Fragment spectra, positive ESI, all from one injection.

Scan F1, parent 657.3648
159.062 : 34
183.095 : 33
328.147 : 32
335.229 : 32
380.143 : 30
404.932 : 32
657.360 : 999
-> Ion formula C28H58NaO15+; adduct and structure open. Another ion of the same compound would help confirm this. Observed at 3.4 min.

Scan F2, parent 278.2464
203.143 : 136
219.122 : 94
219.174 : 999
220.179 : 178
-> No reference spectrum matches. Candidate ion formulas, none certain: C18H32NO+ (29% of fragment height). Precursor loses C3H9N to 219.174. Observed at 4.4 min.

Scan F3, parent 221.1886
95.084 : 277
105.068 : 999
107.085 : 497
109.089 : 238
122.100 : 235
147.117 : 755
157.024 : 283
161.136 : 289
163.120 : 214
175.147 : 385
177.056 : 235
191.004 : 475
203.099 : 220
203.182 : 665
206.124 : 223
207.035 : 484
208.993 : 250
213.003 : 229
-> Best ion formula, uncertain: C15H25O+. Much of the strong signal is not assigned to this ion. Observed at 4.8 min.

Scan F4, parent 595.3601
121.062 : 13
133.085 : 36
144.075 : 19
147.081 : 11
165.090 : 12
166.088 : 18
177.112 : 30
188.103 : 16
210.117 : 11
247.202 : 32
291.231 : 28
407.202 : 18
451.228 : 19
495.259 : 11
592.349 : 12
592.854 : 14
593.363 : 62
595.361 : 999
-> Best ion formula, uncertain: C33H53O9+. What was isolated is the M+2 isotope of that ion. Observed at 6.4 min.

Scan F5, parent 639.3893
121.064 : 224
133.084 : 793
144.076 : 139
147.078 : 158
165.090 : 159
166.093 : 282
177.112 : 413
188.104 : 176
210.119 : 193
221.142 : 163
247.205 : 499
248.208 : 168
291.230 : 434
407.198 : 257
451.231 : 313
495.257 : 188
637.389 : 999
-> Best ion formula, uncertain: C36H56NaO8+. A better scan would help confirm this. Observed at 6.4 min.
Peak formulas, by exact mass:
147.078 C8H12NaO+
121.064 C8H9O+

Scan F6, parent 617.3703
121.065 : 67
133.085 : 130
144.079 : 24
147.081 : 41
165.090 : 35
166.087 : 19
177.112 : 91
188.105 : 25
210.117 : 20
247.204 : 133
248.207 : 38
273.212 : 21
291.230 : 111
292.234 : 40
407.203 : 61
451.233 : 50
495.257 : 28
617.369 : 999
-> Best ion formula, uncertain: C33H54NaO9+. A better scan would help confirm this. Observed at 6.4 min.
Peak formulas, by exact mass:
617.369 C33H54NaO9+ (precursor)
147.081 C10H11O+
121.065 C8H9O+

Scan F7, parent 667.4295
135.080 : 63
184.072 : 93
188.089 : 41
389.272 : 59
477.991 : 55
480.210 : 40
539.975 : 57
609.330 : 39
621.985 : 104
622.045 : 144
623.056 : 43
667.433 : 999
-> Best ion formula, uncertain: C33H65NO10P+. What was isolated is the M+1 isotope of that ion. Observed at 6.9 min.

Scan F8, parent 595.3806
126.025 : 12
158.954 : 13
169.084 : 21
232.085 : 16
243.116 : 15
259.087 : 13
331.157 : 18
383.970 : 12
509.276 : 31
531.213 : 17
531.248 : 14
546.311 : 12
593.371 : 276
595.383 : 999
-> Best ion formula, uncertain: C31H56NaO9+. Another ion of the same compound would help confirm this. Observed at 7.0 min.

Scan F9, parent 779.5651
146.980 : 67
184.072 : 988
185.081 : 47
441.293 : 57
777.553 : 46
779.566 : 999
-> A weak lead: SM 39:6;O3, C44H79N2O7P, [M+H]+. Observed at 8.6 min.
Peak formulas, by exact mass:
779.566 C44H80N2O7P+ (precursor)
185.081 C9H13O4+
184.072 C5H15NO4P+

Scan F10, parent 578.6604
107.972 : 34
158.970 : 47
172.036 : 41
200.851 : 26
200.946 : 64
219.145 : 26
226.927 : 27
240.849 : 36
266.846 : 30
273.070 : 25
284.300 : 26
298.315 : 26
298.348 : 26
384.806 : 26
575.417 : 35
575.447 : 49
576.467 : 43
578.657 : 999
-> Best ion formula, uncertain: C40H84N+. A better scan would help confirm this. Observed at 9.5 min.

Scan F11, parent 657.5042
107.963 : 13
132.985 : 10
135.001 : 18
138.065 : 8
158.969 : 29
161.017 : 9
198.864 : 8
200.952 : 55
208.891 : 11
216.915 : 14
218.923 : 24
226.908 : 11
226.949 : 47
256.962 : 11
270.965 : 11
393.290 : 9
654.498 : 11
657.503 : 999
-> Best ion formula, uncertain: C39H70NaO6+. A better scan would help confirm this. Observed at 9.8 min.

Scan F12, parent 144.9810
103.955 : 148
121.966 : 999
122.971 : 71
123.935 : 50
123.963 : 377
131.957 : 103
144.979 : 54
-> Reads as inorganic or metal-containing ion. Observed at 10.4 min.

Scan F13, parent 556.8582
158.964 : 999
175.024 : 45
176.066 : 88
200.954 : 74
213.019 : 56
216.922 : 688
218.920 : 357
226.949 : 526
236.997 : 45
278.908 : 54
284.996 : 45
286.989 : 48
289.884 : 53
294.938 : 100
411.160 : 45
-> Reads as inorganic or metal-containing ion. Observed at 12.1 min.

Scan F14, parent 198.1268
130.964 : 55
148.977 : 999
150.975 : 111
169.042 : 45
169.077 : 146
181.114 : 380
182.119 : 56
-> Best ion formula, uncertain: C14H16N+. Another ion of the same compound would help confirm this. Much of the strong signal is not assigned to this ion. Observed at 12.2 min.

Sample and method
Source given for the study: animalia
Mass spectrometer: maXis
Preparation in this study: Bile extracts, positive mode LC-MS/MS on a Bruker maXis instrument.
Material: bile
Method: positive mode LC-MS/MS, maXis
Title: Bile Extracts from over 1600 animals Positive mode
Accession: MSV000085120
